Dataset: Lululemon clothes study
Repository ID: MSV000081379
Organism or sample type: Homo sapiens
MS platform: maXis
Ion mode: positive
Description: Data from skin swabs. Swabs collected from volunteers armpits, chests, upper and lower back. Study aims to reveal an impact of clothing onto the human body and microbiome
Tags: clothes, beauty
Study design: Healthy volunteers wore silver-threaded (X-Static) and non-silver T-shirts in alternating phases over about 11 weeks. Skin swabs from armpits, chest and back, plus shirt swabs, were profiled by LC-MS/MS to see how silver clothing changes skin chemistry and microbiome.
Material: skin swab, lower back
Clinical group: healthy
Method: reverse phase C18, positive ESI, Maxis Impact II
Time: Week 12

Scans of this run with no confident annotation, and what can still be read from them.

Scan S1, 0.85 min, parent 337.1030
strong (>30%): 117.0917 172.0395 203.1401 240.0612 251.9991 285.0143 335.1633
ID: Ion formula C18H18NaO5+; adduct and structure open. Another ion of the same compound would help confirm this.

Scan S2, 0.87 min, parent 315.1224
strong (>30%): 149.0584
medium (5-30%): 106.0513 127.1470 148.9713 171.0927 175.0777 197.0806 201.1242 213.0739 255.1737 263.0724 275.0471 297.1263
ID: Best ion formula, uncertain: C18H19O5+. A better scan would help confirm this.

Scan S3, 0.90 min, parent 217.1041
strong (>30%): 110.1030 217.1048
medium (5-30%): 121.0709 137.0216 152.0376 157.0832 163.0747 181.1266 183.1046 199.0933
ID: Best ion formula, uncertain: C10H17O5+. A better scan would help confirm this.

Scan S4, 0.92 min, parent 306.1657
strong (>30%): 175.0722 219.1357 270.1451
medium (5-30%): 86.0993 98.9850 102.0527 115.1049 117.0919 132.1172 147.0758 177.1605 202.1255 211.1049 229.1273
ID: Best ion formula, uncertain: C12H24N3O6+. A better scan would help confirm this. Estimated probability 0.78.
Peak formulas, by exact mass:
  270.1451: C12H20N3O4+ (loss of 2 H2O)
  219.1357: C9H19N2O4+ (loss of C3H5NO2)
  177.1605: C8H21N2O2+
  175.0722: C6H11N2O4+
  147.0758: C5H11N2O3+
  117.0919: C6H13O2+
Candidates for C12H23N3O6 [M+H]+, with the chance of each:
  Leu-Ser-Ser, CC(C)CC(N)C(=O)NC(CO)C(=O)NC(CO)C(=O)O: 0.13
  Ser-Ser-Ile, CCC(C)C(NC(=O)C(CO)NC(=O)C(N)CO)C(=O)O: 0.10
  Ser-Ser-Leu, CC(C)CC(NC(=O)C(CO)NC(=O)C(N)CO)C(=O)O: 0.10
  Ser-Leu-Ser, CC(C)CC(NC(=O)C(N)CO)C(=O)NC(CO)C(=O)O: 0.03
  something else: 0.64

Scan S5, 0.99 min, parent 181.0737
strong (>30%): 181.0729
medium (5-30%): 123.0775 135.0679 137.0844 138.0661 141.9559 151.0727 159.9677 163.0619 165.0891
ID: [M+H]+ of C7H8N4O2; best candidate, uncertain: Theobromine, Cn1cnc2c1c(=O)[nH]c(=O)n2C.

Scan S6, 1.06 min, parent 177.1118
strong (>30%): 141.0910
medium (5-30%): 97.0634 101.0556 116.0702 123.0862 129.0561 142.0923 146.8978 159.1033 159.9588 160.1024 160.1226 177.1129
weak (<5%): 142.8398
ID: C8H17O4+; most likely C8H16O4 as [M+H]+. No structure assigned. Estimated probability 0.82.
Peak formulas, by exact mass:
  177.1129: C8H17O4+ (precursor)
  159.1033: C8H15O3+ (loss of H2O)
  141.0910: C8H13O2+ (loss of 2 H2O)
  129.0561: C6H9O3+ (loss of C2H8O)
  97.0634: C6H9O+ (loss of C2H8O3)

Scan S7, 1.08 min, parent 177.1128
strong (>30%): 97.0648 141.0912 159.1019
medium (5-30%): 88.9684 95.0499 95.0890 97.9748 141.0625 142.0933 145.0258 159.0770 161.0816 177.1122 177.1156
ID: C8H17O4+; most likely C8H16O4 as [M+H]+. No structure assigned. Estimated probability 0.72.
Peak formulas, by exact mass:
  177.1122: C8H17O4+ (precursor)
  161.0816: C7H13O4+ (loss of CH4)
  159.1019: C8H15O3+ (loss of H2O)
  141.0912: C8H13O2+ (loss of 2 H2O)
  97.0648: C6H9O+ (loss of C2H8O3)
  95.0499: C6H7O+ (loss of C2H10O3)
Candidates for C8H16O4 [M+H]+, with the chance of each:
  2,3,5,6-tetramethyl-1,4-dioxane-2,5-diol, CC1OC(C)(O)C(C)OC1(C)O: 0.14
  6,8-Dihydroxyoctanoic acid, O=C(O)CCCCC(O)CCO: 0.04
  something else: 0.82

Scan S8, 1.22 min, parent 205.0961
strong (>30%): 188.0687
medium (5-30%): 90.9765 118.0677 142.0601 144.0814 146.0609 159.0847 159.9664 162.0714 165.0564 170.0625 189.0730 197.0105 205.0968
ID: [M+H]+ of C11H12N2O2, probably Tryptophan, NC(Cc1c[nH]c2ccccc12)C(=O)O. Likely class: Indoles and derivatives. A better scan would help confirm this. Estimated probability 0.87.
Peak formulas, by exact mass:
  205.0968: C11H13N2O2+ (precursor)
  188.0687: C11H10NO2+ (loss of NH3)
  146.0609: C9H8NO+ (loss of C2H5NO)
  144.0814: C10H10N+ (loss of CH3NO2)
Candidates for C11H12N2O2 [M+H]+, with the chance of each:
  Tryptophan, NC(Cc1c[nH]c2ccccc12)C(=O)O: 0.87
  something else: 0.13
